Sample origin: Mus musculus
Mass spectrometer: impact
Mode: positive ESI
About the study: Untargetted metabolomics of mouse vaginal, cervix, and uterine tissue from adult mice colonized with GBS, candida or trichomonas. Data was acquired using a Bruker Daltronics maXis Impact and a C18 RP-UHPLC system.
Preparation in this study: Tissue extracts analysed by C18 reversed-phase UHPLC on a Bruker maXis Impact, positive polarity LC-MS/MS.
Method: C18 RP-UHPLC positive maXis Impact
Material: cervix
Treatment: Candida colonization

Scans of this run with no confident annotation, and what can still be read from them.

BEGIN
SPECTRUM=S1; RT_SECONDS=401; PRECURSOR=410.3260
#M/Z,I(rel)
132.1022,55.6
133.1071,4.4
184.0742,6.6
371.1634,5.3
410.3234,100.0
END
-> Tentative composition C22H45NNaO4+.
Peak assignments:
  132.1022 = C6H14NO2+
  410.3234 = C22H45NNaO4+ (precursor)
Structure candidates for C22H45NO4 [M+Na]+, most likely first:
  2-[bis(2-hydroxyethyl)amino]ethyl hexadecanoate, CCCCCCCCCCCCCCCC(=O)OCCN(CCO)CCO: 0.46
  not listed: 0.54

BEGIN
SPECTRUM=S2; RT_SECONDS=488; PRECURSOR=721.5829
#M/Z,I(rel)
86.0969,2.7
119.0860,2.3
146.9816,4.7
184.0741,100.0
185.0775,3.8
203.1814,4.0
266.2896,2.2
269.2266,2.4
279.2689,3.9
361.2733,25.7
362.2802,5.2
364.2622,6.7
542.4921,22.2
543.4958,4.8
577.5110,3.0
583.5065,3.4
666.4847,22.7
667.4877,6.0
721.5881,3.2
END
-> A weak lead: PC O-31:1, C39H78NO7P, [M+NH4]+.
Peak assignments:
  184.0741 = C5H15NO4P+
  361.2733 = C23H37O3+
  364.2622 = C18H39NO4P+
  721.5881 = C39H82N2O7P+ (precursor)

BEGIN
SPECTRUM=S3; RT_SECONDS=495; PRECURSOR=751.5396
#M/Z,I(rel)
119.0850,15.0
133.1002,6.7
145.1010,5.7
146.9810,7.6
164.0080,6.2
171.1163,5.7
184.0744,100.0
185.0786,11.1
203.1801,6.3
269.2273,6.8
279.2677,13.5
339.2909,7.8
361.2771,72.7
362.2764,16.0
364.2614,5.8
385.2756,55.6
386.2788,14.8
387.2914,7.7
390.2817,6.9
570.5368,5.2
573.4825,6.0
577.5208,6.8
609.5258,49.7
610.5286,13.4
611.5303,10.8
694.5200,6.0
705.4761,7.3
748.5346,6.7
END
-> A weak lead: SM 37:6;O3, C42H75N2O7P, [M+H]+.
Peak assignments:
  119.0850 = C9H11+
  145.1010 = C11H13+
  171.1163 = C13H15+
  184.0744 = C5H15NO4P+
  203.1801 = C15H23+
  269.2273 = C20H29+
  279.2677 = C19H35O+
  339.2909 = C21H39O3+
  364.2614 = C18H39NO4P+
  385.2756 = C25H37O3+
  390.2817 = C27H36NO+
  694.5200 = C40H73NO6P+ (loss of C2H3NO)

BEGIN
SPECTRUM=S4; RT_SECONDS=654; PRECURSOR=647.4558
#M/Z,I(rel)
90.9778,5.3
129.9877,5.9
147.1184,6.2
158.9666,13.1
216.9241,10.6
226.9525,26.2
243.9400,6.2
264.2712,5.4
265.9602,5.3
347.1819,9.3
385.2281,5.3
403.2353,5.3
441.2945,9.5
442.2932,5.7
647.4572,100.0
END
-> Tentative composition C42H64O3P+. A better scan would help confirm this.
